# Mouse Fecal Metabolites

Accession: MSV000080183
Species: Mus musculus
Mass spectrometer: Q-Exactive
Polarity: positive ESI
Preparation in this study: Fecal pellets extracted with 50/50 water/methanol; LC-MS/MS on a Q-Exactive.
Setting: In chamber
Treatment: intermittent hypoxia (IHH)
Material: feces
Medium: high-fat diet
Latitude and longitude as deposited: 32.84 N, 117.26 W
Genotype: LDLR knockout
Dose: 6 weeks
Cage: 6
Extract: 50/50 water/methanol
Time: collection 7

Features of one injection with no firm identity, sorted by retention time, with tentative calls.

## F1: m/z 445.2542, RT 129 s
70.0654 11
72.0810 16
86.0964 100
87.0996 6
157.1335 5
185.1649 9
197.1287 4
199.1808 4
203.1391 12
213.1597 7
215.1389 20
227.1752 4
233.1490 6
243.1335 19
By mass alone: 86.0964 C5H12N+, 72.0810 C4H10N+, 70.0654 C4H8N+. Commonly read as 86.0964 (leucine or isoleucine immonium), though other structures fit. Tentative formulas, best first: C21H37N2O8+ (96% of fragment height).

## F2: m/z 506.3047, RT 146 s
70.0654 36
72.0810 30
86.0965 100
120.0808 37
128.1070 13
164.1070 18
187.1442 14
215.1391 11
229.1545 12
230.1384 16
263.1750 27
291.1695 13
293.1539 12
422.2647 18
By mass alone: 120.0808 C8H10N+, 86.0965 C5H12N+, 72.0810 C4H10N+, 70.0654 C4H8N+. Commonly read as 120.0808 (phenylalanine immonium), 86.0965 (leucine or isoleucine immonium), 70.0654 (proline immonium), though other structures fit. Tentative formulas, best first: C27H44N3O4S+ (97% of fragment height).

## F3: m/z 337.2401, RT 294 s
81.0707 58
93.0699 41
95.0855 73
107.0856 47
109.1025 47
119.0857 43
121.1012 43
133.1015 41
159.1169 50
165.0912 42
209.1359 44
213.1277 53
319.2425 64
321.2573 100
By mass alone: 159.1169 C12H15+, 133.1015 C10H13+, 121.1012 C9H13+, 119.0857 C9H11+, 107.0856 C8H11+, 95.0855 C7H11+, 93.0699 C7H9+, 81.0707 C6H9+.

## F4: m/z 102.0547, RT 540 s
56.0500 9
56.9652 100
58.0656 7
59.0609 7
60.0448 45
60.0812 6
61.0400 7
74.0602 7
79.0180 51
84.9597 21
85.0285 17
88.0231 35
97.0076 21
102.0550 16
C4H8NO2+; most likely C4H7NO2 as [M+H]+. No structure assigned. Much of the strong signal is not assigned to this ion.
